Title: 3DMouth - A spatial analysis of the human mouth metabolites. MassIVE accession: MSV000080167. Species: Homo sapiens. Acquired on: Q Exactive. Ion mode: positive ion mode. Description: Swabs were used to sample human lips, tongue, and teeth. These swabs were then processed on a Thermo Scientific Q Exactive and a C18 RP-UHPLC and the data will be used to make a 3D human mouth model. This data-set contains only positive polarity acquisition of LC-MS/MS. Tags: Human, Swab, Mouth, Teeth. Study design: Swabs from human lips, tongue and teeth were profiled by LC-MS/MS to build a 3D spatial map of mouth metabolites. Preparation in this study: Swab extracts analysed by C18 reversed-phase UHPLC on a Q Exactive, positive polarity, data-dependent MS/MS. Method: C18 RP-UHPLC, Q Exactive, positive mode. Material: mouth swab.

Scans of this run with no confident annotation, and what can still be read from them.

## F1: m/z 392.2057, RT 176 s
89.060=7,
114.092=4 = C6H12NO+,
133.086=4,
149.023=53,
150.027=9,
158.118=3,
167.034=5,
270.121=4,
319.116=78 = C16H16N4NaO2+ loss of C4H11N,
320.119=16,
392.205=100 = C20H27N5NaO2+ (precursor)
Result: Ion C20H27N5NaO2+, likely [M+Na]+ of C20H27N5O2; structure open. This ion alone may not settle the call. (p = 0.84)

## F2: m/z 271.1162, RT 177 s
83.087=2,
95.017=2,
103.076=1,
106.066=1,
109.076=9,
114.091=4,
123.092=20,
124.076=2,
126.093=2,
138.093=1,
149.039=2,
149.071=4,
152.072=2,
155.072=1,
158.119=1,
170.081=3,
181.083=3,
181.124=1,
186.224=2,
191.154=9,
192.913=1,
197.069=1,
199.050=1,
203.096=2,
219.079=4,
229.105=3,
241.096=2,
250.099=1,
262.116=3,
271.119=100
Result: Ion formula C11H20NaO6+; adduct and structure open. This ion alone may not settle the call.

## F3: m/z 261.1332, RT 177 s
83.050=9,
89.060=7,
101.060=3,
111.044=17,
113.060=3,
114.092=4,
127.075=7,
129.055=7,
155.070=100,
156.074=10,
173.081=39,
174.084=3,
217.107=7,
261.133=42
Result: Reads as magnesium adduct ion (MgC12H19N3O2+). (p = 0.65)

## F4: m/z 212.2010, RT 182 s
81.071=2,
83.086=14 = C6H11+ loss of C7H15NO,
84.081=1,
85.065=12 = C5H9O+ loss of C8H17N,
88.076=3 = C4H10NO+ loss of C9H16,
99.081=2 = C6H11O+ loss of C7H15N,
100.112=17 = C6H14N+ loss of C7H12O,
101.116=1,
112.112=51 = C7H14N+ loss of C6H12O,
113.060=15,
113.116=5,
130.123=55 = C7H16NO+ loss of C6H10,
131.126=4,
149.071=3,
159.067=1,
181.062=2,
195.198=1,
212.201=100 = C13H26NO+ (precursor)
Result: Ion C13H26NO+, likely [M+H]+ of C13H25NO; structure open. (p = 0.73)

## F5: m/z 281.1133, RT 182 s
89.060=25 = C4H9O2+ loss of C9H8N2O3,
107.071=30 = C4H11O3+ loss of C9H6N2O2,
114.092=2,
121.076=4,
147.055=11 = C8H7N2O+ loss of C5H10O4,
149.071=6 = C8H9N2O+ loss of C5H8O4,
175.050=17 = C9H7N2O2+ loss of C4H10O3,
176.054=2,
193.061=5 = C9H9N2O3+ loss of C4H8O2,
193.097=29 = C10H13N2O2+ loss of C3H4O3,
194.100=4,
219.076=100 = C11H11N2O3+ loss of C2H6O2,
220.080=16,
237.087=40 = C11H13N2O4+ loss of C2H4O,
238.090=6,
281.112=2 = C13H17N2O5+ (precursor)
Result: Ion formula probably C13H17N2O5+. This scan alone may not settle the call. (p = 0.85).
Structure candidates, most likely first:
  Cc1ccc(NC(=O)OCCO)cc1NC(=O)OCCO as [M+H-H2O]+ (0.24)
  C=COC(=O)Nc1cc(NC(=O)OCCO)ccc1C as [M+H]+ (in silico) (0.03)
  none of these (0.73)

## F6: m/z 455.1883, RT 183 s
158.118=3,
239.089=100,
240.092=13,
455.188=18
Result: Ion formula probably C20H32NaO10+. (p = 0.66)

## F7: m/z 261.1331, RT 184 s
83.050=9 = C5H7O+ loss of C7H14O5,
83.086=3,
89.060=6 = C4H9O2+ loss of C8H12O4,
101.060=4,
111.044=18 = C6H7O2+ loss of C6H14O4,
113.060=3,
114.055=65,
114.092=6,
114.128=7,
123.092=4,
127.076=7 = C7H11O2+ loss of C5H10O4,
129.055=8 = C6H9O3+ loss of C6H12O3,
137.060=2,
149.071=5,
155.070=100,
156.074=10,
158.118=3,
173.081=37,
174.084=3,
175.086=2,
217.107=7 = C10H17O5+ loss of C2H4O,
261.133=38 = C12H21O6+ (precursor)
Result: Tentatively 1,4,7,10-tetraoxacyclohexadecane-11,16-dione, O=C1CCCCC(=O)OCCOCCOCCO1 (C12H20O6, [M+H]+). (p = 0.54).
Structure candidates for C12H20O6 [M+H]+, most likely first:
  1,4,7,10-tetraoxacyclohexadecane-11,16-dione, O=C1CCCCC(=O)OCCOCCOCCO1 (0.54)
  none of these (0.46)

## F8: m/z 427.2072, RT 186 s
83.050=5 = C5H7O+,
88.076=5 = C4H10NO+,
89.060=9 = C4H9O2+,
101.060=7 = C5H9O2+,
103.076=2,
107.070=5 = C4H11O3+,
111.044=21 = C6H7O2+,
123.092=3,
129.055=8 = C6H9O3+,
133.086=2,
149.071=10 = C8H9N2O+,
155.070=26,
156.073=3,
173.081=63,
174.084=6,
175.087=57 = C10H11N2O+,
176.090=6,
193.097=100 = C10H13N2O2+,
194.101=12,
199.096=3,
217.107=46 = C10H17O5+,
218.110=6,
219.077=4,
219.112=4,
237.123=42 = C12H17N2O3+ loss of C8H14O5,
238.127=5,
281.149=3,
299.160=17 = C14H23N2O5+ loss of C6H8O3,
300.163=4,
303.134=5,
409.196=10 = C20H29N2O7+ loss of H2O,
410.199=3,
427.206=20 = C20H31N2O8+ (precursor)
Result: Ion C20H31N2O8+, likely [M+H]+ of C20H30N2O8; structure open. (p = 0.86)

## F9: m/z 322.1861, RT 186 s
83.050=5 = C5H7O+,
89.060=7 = C4H9O2+,
100.076=5,
101.060=4 = C5H9O2+,
111.044=19 = C6H7O2+,
113.060=27 = C6H9O2+,
114.091=5,
123.092=3,
127.075=3,
129.055=7 = C6H9O3+ loss of C8H19NO4,
133.086=3,
149.071=7,
155.070=100,
156.074=9,
158.117=3,
173.081=70,
174.084=7,
193.097=11,
199.096=4,
217.107=59 = C10H17O5+ loss of C4H11NO2,
218.110=6,
261.133=11 = C12H21O6+ loss of C2H7NO,
305.159=87 = C14H25O7+ loss of NH3,
306.163=17
Result: Tentatively 1,4,7,10,13-pentaoxacyclononadecane-14,19-dione, O=C1CCCCC(=O)OCCOCCOCCOCCO1 (C14H24O7, [M+NH4]+). (p = 0.51).
Structure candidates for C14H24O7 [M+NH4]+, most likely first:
  1,4,7,10,13-pentaoxacyclononadecane-14,19-dione, O=C1CCCCC(=O)OCCOCCOCCOCCO1 (0.51)
  none of these (0.49)

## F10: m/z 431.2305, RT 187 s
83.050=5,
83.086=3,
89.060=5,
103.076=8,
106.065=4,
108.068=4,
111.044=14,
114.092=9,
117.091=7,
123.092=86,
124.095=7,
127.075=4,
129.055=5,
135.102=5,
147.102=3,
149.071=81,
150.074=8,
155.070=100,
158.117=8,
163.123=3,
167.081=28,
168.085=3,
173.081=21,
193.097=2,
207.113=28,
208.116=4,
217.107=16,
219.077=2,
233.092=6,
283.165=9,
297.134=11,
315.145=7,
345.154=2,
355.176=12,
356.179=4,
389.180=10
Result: Losses from the precursor: C3H6 to 389.180. Small ions: 135.102 C6H15O3+. Candidate ion formulas, none certain: C22H31N4O5+ (97% of fragment height). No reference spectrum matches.

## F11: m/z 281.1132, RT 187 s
89.060=29 = C4H9O2+ loss of C9H8N2O3,
101.060=2,
107.071=31 = C4H11O3+ loss of C9H6N2O2,
111.044=7 = C6H7O2+ loss of C7H10N2O3,
114.092=2,
121.076=4 = C7H9N2+ loss of C6H8O5,
129.055=3,
129.093=3,
147.055=10 = C8H7N2O+ loss of C5H10O4,
149.071=8 = C8H9N2O+ loss of C5H8O4,
155.072=2,
157.086=7 = C8H13O3+ loss of C5H4N2O2,
173.081=2,
175.050=16 = C9H7N2O2+ loss of C4H10O3,
175.088=2,
175.100=2,
181.062=4 = C8H9N2O3+ loss of C5H8O2,
193.061=6 = C9H9N2O3+ loss of C4H8O2,
193.097=28 = C10H13N2O2+ loss of C3H4O3,
194.101=4,
217.107=5,
219.076=100 = C11H11N2O3+ loss of C2H6O2,
220.080=14,
237.064=2,
237.090=40 = C11H13N2O4+ loss of C2H4O,
237.127=13 = C12H17N2O3+ loss of CO2,
238.090=6,
238.131=2,
273.065=4
Result: Ion formula C13H17N2O5+; adduct and structure open. Likely class: Benzene and substituted derivatives. This scan alone may not settle the call. (p = 0.91).
Structure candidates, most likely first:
  Cc1ccc(NC(=O)OCCO)cc1NC(=O)OCCO as [M+H-H2O]+ (0.27)
  C=COC(=O)Nc1cc(NC(=O)OCCO)ccc1C as [M+H]+ (in silico) (0.03)
  none of these (0.70)

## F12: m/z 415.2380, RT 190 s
83.086=7 = C6H11+,
89.060=4,
100.076=6 = C5H10NO+,
106.065=5 = C7H8N+,
107.071=5 = C4H11O3+,
108.068=3,
114.092=3,
123.092=100 = C7H11N2+,
124.095=8,
144.102=2,
149.071=42 = C8H9N2O+,
150.074=4,
167.081=70 = C8H11N2O2+,
167.118=7 = C9H15N2O+,
168.085=7,
175.050=2,
179.000=6,
193.061=3,
193.097=4,
219.076=7 = C11H11N2O3+ loss of C11H20N2O,
222.160=3,
233.092=5 = C12H13N2O3+ loss of C10H18N2O,
248.139=3,
271.026=4,
281.113=2,
288.029=19,
289.036=22,
297.135=8 = C16H17N4O2+ loss of C6H14O2,
306.039=4,
315.145=60 = C16H19N4O3+ loss of C6H12O,
316.148=14,
339.155=9,
341.161=3,
370.223=5,
397.223=3
Result: Ion formula probably C22H31N4O4+. (p = 0.78)

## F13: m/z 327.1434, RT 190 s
83.050=6 = C5H7O+,
89.060=7 = C4H9O2+,
101.060=6 = C5H9O2+,
103.076=3 = C5H11O2+,
106.065=7,
108.069=2,
111.044=22 = C6H7O2+,
112.047=1,
114.092=5,
123.092=16,
124.076=5,
127.076=2,
129.055=9 = C6H9O3+ loss of C8H15NaO4,
133.076=2,
133.086=4 = C6H13O3+ loss of C8H11NaO4,
149.071=7,
151.087=64,
152.090=6,
155.070=39,
156.074=4,
158.118=4,
173.081=55,
174.084=6,
175.075=1,
175.087=2,
193.098=2,
217.107=5,
219.076=2,
219.113=1,
256.144=2,
327.141=100 = C14H24NaO7+ (precursor)
Result: Ion formula probably C14H24NaO7+. This ion alone may not settle the call. (p = 0.79)

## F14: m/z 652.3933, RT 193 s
77.007=4,
89.060=9 = C4H9O2+,
95.016=19 = C2H7O2S+,
103.076=100 = C5H11O2+,
104.080=5,
114.092=2,
115.077=3,
117.092=5 = C6H13O2+,
121.032=6 = C4H9O2S+,
133.086=6 = C6H13O3+,
135.048=3,
147.047=46 = C6H11O2S+,
147.101=28 = C7H15O3+,
148.052=5,
158.118=7 = C8H16NO2+,
165.057=7 = C6H13O3S+,
179.075=2,
191.073=28 = C8H15O3S+,
235.100=10,
392.211=3
Result: Ion formula probably C28H62NO13S+. (p = 0.53)

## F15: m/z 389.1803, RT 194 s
83.050=9 = C5H7O+,
83.086=2,
99.045=4,
101.060=7 = C5H9O2+,
111.044=17 = C6H7O2+,
113.060=3,
114.092=8,
127.076=5 = C7H11O2+,
129.055=7 = C6H9O3+,
149.023=17 = C8H5O3+,
155.070=100,
156.074=10,
158.118=9,
167.034=2,
173.081=34,
174.084=3,
217.107=14 = C10H17O5+ loss of C8H12O4,
261.133=5 = C12H21O6+ loss of C6H8O3,
345.154=4 = C16H25O8+ loss of C2H4O,
389.179=25 = C18H29O9+ (precursor)
Result: Tentatively 1,4,7,14,17-pentaoxacyclotricosane-8,13,18,23-tetrone, O=C1CCCCC(=O)OCCOC(=O)CCCCC(=O)OCCOCCO1 or a related isomer (C18H28O9, [M+H]+). (p = 0.52).
Structure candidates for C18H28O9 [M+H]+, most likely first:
  1,4,7,14,17-pentaoxacyclotricosane-8,13,18,23-tetrone, O=C1CCCCC(=O)OCCOC(=O)CCCCC(=O)OCCOCCO1 (0.38)
  none of these (0.62)

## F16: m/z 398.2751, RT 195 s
85.065=19 = C5H9O+,
87.045=39 = C4H7O2+,
88.048=2,
89.060=22 = C4H9O2+,
103.076=100 = C5H11O2+,
104.079=6,
117.091=5 = C6H13O2+,
129.091=26 = C7H13O2+,
133.086=15 = C6H13O3+,
147.102=32 = C7H15O3+,
148.105=3,
173.117=11 = C9H17O3+,
177.112=4,
381.248=3,
398.275=15 = C18H40NO8+ (precursor)
Result: Tentatively C=CCOCCOCCOCCOCCOCCOCCOCCOC (C18H36O8, [M+NH4]+). Likely class: Organooxygen compounds. (p = 0.69).
Structure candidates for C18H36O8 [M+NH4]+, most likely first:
  C=CCOCCOCCOCCOCCOCCOCCOCCOC (0.69)
  none of these (0.31)
